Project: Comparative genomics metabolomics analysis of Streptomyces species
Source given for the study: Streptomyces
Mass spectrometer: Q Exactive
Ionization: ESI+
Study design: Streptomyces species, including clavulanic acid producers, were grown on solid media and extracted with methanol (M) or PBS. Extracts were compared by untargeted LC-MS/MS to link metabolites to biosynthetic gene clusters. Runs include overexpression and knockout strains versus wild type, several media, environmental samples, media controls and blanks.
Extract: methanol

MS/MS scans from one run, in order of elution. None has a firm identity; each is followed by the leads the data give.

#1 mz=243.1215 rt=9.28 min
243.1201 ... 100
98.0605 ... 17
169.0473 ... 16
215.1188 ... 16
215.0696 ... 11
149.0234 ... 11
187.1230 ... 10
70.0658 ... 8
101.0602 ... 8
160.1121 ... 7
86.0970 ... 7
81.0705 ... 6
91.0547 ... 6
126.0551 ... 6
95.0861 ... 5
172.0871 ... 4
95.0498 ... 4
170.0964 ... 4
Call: Small ions: 101.0602 C5H9O2+, 98.0605 C5H8NO+, 95.0861 C7H11+, 95.0498 C6H7O+, 91.0547 C7H7+, 86.0970 C5H12N+, 81.0705 C6H9+, 70.0658 C4H8N+.

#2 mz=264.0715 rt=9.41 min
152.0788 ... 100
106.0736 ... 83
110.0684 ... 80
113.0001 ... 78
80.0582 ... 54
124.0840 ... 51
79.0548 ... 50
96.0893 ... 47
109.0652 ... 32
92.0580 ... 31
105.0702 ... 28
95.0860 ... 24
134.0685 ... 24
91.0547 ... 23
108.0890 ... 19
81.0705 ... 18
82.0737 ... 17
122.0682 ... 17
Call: Small ions: 81.0705 C6H9+.

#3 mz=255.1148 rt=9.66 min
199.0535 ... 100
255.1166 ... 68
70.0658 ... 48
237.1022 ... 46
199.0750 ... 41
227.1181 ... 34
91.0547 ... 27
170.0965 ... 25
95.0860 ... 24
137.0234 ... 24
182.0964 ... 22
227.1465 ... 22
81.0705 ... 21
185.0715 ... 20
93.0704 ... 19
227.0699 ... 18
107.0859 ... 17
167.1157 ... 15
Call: Neutral losses: C4H8 to 199.0535. Small ions: 170.0965 C12H12N+, 107.0859 C8H11+, 95.0860 C7H11+, 93.0704 C7H9+, 91.0547 C7H7+, 81.0705 C6H9+, 70.0658 C4H8N+.

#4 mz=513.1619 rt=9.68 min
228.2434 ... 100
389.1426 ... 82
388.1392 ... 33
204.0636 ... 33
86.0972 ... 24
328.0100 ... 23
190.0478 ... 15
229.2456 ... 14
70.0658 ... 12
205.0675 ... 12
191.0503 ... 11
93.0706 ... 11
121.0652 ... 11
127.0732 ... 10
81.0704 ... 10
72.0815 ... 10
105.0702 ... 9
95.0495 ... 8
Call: Small ions: 121.0652 C8H9O+, 105.0702 C8H9+, 95.0495 C6H7O+, 93.0706 C7H9+, 86.0972 C5H12N+, 81.0704 C6H9+, 72.0815 C4H10N+, 70.0658 C4H8N+.

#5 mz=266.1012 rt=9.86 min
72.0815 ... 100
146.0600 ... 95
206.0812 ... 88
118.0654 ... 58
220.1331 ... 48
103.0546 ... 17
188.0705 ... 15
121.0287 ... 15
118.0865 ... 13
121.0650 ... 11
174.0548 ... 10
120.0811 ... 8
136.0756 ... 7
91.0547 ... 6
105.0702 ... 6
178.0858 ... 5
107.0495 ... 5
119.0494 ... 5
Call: Neutral losses: C2H4O2 to 206.0812. Small ions: 136.0756 C8H10NO+, 121.0650 C8H9O+, 120.0811 C8H10N+, 118.0865 C5H12NO2+, 118.0654 C8H8N+, 107.0495 C7H7O+, 105.0702 C8H9+, 103.0546 C8H7+, 91.0547 C7H7+, 72.0815 C4H10N+.

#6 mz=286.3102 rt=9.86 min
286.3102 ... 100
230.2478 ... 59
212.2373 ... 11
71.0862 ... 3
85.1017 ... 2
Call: Ion C18H40NO+, likely [M+H]+ of C18H39NO; structure open. Confidence 0.83.
Peak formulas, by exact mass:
- 71.0862 C5H11+
- 212.2373 C14H30N+ (C4H10O lost)
- 230.2478 C14H32NO+ (C4H8 lost)
- 286.3102 C18H40NO+ (precursor)

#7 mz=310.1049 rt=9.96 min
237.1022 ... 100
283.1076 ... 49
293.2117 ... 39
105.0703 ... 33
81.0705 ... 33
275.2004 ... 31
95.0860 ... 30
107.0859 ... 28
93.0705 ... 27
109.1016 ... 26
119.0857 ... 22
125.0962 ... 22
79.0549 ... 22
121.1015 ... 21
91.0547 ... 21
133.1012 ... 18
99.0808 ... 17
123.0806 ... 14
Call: Ion formula C16H17NNaO4+; adduct and structure open. Another ion of the same compound would help confirm this. Confidence 0.90.
Peak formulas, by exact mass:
- 79.0549 C6H7+
- 81.0705 C6H9+
- 91.0547 C7H7+
- 93.0705 C7H9+
- 95.0860 C7H11+
- 99.0808 C6H11O+
- 105.0703 C8H9+
- 107.0859 C8H11+
- 109.1016 C8H13+
- 119.0857 C9H11+
- 121.1015 C9H13+
- 123.0806 C8H11O+
- 125.0962 C8H13O+
- 133.1012 C10H13+

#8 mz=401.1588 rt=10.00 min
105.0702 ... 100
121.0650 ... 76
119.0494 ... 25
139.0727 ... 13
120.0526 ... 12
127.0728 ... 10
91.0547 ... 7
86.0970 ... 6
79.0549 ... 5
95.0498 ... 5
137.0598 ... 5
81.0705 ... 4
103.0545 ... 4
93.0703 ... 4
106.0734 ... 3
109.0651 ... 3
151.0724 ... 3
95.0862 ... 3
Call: Small ions: 121.0650 C8H9O+, 105.0702 C8H9+, 91.0547 C7H7+, 86.0970 C5H12N+.

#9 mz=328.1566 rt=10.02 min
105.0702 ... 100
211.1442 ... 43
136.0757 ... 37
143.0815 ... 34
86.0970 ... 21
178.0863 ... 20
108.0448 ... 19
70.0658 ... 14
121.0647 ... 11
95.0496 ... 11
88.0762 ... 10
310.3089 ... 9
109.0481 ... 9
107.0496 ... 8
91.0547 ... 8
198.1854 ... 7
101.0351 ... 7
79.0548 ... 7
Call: Small ions: 136.0757 C8H10NO+, 121.0647 C8H9O+, 108.0448 C6H6NO+, 107.0496 C7H7O+, 105.0702 C8H9+, 101.0351 C3H5N2O2+, 95.0496 C6H7O+, 91.0547 C7H7+, 88.0762 C4H10NO+, 86.0970 C5H12N+, 79.0548 C6H7+, 70.0658 C4H8N+.

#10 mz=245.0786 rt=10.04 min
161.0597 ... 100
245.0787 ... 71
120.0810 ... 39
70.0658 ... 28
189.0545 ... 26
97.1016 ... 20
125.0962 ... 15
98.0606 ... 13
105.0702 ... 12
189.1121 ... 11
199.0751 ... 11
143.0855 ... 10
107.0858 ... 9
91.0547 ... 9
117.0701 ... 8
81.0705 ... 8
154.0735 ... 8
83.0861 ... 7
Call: Small ions: 143.0855 C11H11+, 125.0962 C8H13O+, 117.0701 C9H9+, 107.0858 C8H11+, 105.0702 C8H9+, 98.0606 C5H8NO+, 91.0547 C7H7+, 83.0861 C6H11+, 81.0705 C6H9+, 70.0658 C4H8N+.

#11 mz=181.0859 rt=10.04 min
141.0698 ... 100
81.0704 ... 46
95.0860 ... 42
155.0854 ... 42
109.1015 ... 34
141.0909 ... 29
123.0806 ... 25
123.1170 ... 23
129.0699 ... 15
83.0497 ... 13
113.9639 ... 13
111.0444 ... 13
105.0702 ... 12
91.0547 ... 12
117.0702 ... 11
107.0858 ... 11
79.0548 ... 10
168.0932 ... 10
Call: Ion formula C10H13O3+; adduct and structure open. Confidence 1.00.
Peak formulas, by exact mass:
- 79.0548 C6H7+
- 81.0704 C6H9+
- 83.0497 C5H7O+ (C5H6O2 lost)
- 91.0547 C7H7+ (C3H6O3 lost)
- 95.0860 C7H11+ (C3H2O3 lost)
- 105.0702 C8H9+ (C2H4O3 lost)
- 107.0858 C8H11+ (C2H2O3 lost)
- 109.1015 C8H13+ (C2O3 lost)
- 111.0444 C6H7O2+ (C4H6O lost)
- 117.0702 C9H9+ (CH2O2 + H2O lost)
- 123.0806 C8H11O+ (C2H2O2 lost)

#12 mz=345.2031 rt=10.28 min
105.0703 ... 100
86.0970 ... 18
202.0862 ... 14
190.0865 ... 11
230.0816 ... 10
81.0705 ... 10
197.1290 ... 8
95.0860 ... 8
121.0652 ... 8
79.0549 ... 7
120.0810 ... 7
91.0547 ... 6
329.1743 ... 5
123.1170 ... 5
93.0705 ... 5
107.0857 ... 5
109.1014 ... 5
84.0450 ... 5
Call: Small ions: 123.1170 C9H15+, 121.0652 C8H9O+, 120.0810 C8H10N+, 107.0857 C8H11+, 105.0703 C8H9+, 95.0860 C7H11+, 93.0705 C7H9+, 91.0547 C7H7+, 86.0970 C5H12N+, 81.0705 C6H9+, 79.0549 C6H7+. Ranked ion formulas (unconfirmed): C17H33N2OS2+ (score 0.22, explains 68%).

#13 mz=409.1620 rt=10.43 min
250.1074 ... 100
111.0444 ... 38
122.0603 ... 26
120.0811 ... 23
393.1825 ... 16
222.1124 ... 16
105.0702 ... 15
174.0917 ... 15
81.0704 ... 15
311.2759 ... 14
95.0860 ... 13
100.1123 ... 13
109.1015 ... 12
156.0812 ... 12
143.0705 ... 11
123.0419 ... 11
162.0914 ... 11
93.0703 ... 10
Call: Small ions: 156.0812 C11H10N+, 143.0705 C7H11O3+, 122.0603 C7H8NO+, 120.0811 C8H10N+, 111.0444 C6H7O2+, 109.1015 C8H13+, 105.0702 C8H9+, 100.1123 C6H14N+, 95.0860 C7H11+, 93.0703 C7H9+, 81.0704 C6H9+.

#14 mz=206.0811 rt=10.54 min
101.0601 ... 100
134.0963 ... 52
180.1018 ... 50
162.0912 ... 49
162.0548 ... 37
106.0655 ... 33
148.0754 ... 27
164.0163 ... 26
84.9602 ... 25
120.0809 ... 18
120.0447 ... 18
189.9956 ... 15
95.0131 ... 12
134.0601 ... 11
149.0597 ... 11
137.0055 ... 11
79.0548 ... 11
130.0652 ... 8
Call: Ion formula probably C11H12NO3+. Confidence 0.63.
Peak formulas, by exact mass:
- 79.0548 C6H7+
- 95.0131 C5H3O2+
- 101.0601 C5H9O2+
- 106.0655 C7H8N+
- 120.0447 C7H6NO+ (C4H6O2 lost)
- 120.0809 C8H10N+ (C3H2O3 lost)
- 130.0652 C9H8N+ (C2H4O3 lost)
- 134.0601 C8H8NO+ (C3H4O2 lost)
- 134.0963 C9H12N+ (C2O3 lost)
- 148.0754 C9H10NO+ (C2H2O2 lost)
- 149.0597 C9H9O2+ (C2H3NO lost)
- 162.0548 C9H8NO2+ (C2H4O lost)
- 162.0912 C10H12NO+ (CO2 lost)

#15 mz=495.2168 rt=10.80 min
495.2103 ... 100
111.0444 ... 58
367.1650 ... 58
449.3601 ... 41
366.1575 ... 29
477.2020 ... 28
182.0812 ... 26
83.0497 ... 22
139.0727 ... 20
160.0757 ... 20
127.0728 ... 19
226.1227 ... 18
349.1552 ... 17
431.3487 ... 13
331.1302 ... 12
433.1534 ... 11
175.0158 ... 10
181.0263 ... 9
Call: Small ions: 111.0444 C6H7O2+, 83.0497 C5H7O+.

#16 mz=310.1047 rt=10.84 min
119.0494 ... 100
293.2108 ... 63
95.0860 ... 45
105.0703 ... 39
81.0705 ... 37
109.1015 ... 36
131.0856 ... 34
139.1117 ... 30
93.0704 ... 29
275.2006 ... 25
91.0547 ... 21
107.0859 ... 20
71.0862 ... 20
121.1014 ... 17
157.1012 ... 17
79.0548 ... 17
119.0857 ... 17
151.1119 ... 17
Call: Ion formula probably C16H17NNaO4+. Another ion of the same compound would help confirm this. Confidence 0.86.
Peak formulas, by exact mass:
- 71.0862 C5H11+
- 79.0548 C6H7+
- 81.0705 C6H9+
- 91.0547 C7H7+
- 93.0704 C7H9+
- 95.0860 C7H11+
- 105.0703 C8H9+
- 107.0859 C8H11+
- 109.1015 C8H13+
- 119.0494 C8H7O+
- 119.0857 C9H11+
- 121.1014 C9H13+
- 131.0856 C10H11+
- 151.1119 C10H15O+
- 157.1012 C12H13+

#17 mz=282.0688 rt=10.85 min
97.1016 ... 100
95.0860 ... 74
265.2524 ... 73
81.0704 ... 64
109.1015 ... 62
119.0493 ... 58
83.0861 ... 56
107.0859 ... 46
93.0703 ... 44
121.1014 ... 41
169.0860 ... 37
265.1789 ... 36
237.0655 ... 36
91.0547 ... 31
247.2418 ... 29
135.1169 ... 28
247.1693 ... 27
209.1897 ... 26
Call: Ion formula probably C13H13O7+. What was isolated is the M+1 isotope of that ion.

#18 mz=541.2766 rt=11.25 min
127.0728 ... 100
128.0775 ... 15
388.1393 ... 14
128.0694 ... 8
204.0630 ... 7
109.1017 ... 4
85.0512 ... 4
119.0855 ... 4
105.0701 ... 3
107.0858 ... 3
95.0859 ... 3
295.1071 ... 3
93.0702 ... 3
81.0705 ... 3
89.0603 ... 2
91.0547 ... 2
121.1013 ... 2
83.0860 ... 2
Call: Unknown.

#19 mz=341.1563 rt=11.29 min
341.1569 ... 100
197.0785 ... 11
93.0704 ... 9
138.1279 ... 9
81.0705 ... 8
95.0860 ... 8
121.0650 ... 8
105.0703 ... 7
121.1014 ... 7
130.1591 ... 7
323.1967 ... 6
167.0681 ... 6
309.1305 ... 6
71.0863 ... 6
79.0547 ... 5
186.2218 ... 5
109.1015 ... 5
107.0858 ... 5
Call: Neutral losses: CH4O to 309.1305. Small ions: 138.1279 C9H16N+, 130.1591 C8H20N+, 121.1014 C9H13+, 121.0650 C8H9O+, 109.1015 C8H13+, 107.0858 C8H11+, 105.0703 C8H9+, 95.0860 C7H11+, 93.0704 C7H9+, 81.0705 C6H9+, 79.0547 C6H7+, 71.0863 C5H11+.

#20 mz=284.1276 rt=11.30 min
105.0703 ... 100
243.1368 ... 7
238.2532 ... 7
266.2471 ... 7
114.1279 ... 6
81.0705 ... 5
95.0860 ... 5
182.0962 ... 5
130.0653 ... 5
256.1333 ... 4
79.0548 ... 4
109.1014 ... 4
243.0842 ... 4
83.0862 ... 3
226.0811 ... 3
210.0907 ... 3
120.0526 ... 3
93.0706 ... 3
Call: Ion formula probably C17H18NO3+. A better scan would help confirm this. Confidence 0.79.
Peak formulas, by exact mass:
- 81.0705 C6H9+
- 95.0860 C7H11+
- 105.0703 C8H9+
- 130.0653 C9H8N+
- 182.0962 C13H12N+
- 256.1333 C16H18NO2+ (CO lost)

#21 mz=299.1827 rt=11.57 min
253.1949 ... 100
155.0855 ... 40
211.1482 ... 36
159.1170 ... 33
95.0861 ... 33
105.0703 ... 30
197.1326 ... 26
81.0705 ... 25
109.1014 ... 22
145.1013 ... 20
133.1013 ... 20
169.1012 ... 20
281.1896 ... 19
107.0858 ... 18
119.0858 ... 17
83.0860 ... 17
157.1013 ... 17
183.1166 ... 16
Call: Ranked ion formulas (unconfirmed): C20H27S+ (score 0.85, explains 92%). If C20H27S+: main product ions: 253.1949 C19H25+, 211.1482 C16H19+, 197.1326 C15H17+, 183.1166 C14H15+, 169.1012 C13H13+, 159.1170 C12H15+, 157.1013 C12H13+, 155.0855 C12H11+, 145.1013 C11H13+, 133.1013 C10H13+, 119.0858 C9H11+, 109.1014 C8H13+, 107.0858 C8H11+, 105.0703 C8H9+, 95.0861 C7H11+, 83.0860 C6H11+, 81.0705 C6H9+.

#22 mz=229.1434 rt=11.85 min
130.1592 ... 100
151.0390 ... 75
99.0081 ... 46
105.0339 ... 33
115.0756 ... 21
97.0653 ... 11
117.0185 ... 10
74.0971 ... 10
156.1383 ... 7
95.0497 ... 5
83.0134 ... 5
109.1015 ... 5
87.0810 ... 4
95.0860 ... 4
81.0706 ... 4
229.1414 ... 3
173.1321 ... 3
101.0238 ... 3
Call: Ion C12H21O4+, likely [M+H]+ of C12H20O4; structure open.

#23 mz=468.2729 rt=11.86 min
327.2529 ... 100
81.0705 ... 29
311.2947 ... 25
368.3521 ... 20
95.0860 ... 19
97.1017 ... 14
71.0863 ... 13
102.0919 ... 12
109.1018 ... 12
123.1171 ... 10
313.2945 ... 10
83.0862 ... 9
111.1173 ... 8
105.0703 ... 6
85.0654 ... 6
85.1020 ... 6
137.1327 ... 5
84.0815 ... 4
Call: Ion C21H43NO8P+, likely [M+H]+ of C21H42NO8P; structure open. Class: Glycerophospholipids. Confidence 0.85.
Peak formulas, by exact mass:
- 71.0863 C5H11+
- 81.0705 C6H9+
- 83.0862 C6H11+
- 84.0815 C5H10N+
- 85.0654 C5H9O+
- 85.1020 C6H13+
- 95.0860 C7H11+
- 97.1017 C7H13+
- 102.0919 C5H12NO+
- 105.0703 C8H9+
- 109.1018 C8H13+
- 111.1173 C8H15+
- 123.1171 C9H15+
- 137.1327 C10H17+
- 311.2947 C20H39O2+
- 327.2529 C19H35O4+

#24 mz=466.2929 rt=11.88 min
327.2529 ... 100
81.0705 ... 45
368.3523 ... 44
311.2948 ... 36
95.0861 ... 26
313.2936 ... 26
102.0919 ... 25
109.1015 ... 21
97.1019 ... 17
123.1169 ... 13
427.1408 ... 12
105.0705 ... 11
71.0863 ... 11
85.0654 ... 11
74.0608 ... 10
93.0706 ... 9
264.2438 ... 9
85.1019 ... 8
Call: Small ions: 123.1169 C9H15+, 109.1015 C8H13+, 105.0705 C8H9+, 102.0919 C5H12NO+, 97.1019 C7H13+, 95.0861 C7H11+, 93.0706 C7H9+, 85.1019 C6H13+, 85.0654 C5H9O+, 81.0705 C6H9+.

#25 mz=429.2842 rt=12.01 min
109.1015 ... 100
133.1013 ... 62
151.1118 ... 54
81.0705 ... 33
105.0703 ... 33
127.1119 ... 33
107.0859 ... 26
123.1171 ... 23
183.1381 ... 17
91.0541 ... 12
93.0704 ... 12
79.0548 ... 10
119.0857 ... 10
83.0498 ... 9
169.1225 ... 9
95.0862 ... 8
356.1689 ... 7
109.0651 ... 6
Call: Ion C23H41O7+, likely [M+H]+ of C23H40O7; structure open. Confidence 0.83.
Ranked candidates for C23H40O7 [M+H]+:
- CCCCCC(CC(O)CC(=O)OC(CC=CC(=O)OC)CCCCC)OC(C)=O (in silico), p=6%
- CCCCCC1CC(OC)CC(=O)OC(CCCCC)CC(OC(C)=O)CC(=O)O1 (in silico), p=4%
- other, p=90%
Peak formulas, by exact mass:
- 79.0548 C6H7+
- 81.0705 C6H9+
- 83.0498 C5H7O+
- 91.0541 C7H7+
- 93.0704 C7H9+
- 95.0862 C7H11+
- 105.0703 C8H9+
- 107.0859 C8H11+
- 109.0651 C7H9O+
- 109.1015 C8H13+
- 119.0857 C9H11+
- 123.1171 C9H15+
- 127.1119 C8H15O+
- 133.1013 C10H13+
- 151.1118 C10H15O+
- 169.1225 C10H17O2+
- 183.1381 C11H19O2+
